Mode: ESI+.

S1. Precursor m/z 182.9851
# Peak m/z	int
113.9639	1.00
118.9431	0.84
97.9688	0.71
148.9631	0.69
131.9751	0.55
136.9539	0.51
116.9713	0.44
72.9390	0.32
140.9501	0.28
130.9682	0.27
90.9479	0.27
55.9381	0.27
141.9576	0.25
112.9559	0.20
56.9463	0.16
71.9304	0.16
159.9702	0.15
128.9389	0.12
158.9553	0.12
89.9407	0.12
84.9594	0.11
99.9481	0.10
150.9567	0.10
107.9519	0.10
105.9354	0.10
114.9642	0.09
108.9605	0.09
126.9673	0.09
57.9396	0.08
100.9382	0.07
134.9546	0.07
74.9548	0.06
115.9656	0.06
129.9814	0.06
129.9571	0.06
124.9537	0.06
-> Reads as inorganic or metal-containing ion. It comes off at 13.4 min.

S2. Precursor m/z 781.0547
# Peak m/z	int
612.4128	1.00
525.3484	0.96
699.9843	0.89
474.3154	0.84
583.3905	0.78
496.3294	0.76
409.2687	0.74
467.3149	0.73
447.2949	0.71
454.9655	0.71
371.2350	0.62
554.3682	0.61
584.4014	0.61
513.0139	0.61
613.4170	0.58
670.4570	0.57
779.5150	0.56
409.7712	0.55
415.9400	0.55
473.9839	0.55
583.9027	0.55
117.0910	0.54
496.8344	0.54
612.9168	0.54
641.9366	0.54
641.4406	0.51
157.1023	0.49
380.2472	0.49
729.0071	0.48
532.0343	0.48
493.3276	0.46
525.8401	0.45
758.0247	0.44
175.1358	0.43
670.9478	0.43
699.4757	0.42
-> Tentative composition C34H21O22+. Some main peaks are unassigned, so the spectrum may be mixed. It comes off at 12.2 min.

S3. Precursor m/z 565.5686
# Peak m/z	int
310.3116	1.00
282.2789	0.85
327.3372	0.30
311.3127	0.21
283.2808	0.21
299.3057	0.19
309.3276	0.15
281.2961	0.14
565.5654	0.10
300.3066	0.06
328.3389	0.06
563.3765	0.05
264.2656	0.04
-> [M+H]+ of C36H72N2O2; probably N-[2-(hexadecanoylamino)ethyl]octadecanamide, CCCCCCCCCCCCCCCCCC(=O)NCCNC(=O)CCCCCCCCCCCCCCC or a near isomer. It comes off at 13.0 min.
Ranked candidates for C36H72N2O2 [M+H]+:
- N-[2-(hexadecanoylamino)ethyl]octadecanamide, CCCCCCCCCCCCCCCCCC(=O)NCCNC(=O)CCCCCCCCCCCCCCC: 0.73
- none of these: 0.27
Peak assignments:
- 281.2961 C18H37N2+
- 282.2789 C18H36NO+
- 299.3057 C18H39N2O+
- 309.3276 C20H41N2+
- 310.3116 C20H40NO+
- 327.3372 C20H43N2O+
- 565.5654 C36H73N2O2+ (precursor)

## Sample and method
Source given for the study: food metagenome
Instrument: maXis
Extract: ethanol
Material: Grain_mixtures_zoo_foods_other_plant
Method: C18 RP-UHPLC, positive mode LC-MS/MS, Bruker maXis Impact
Food description: mazuri maned wold diet 43
Title: GFOP - Food - Plate22 grain complex
Keywords: Global FoodOmics, GFOP, grain, complex, metabolome, microbiome
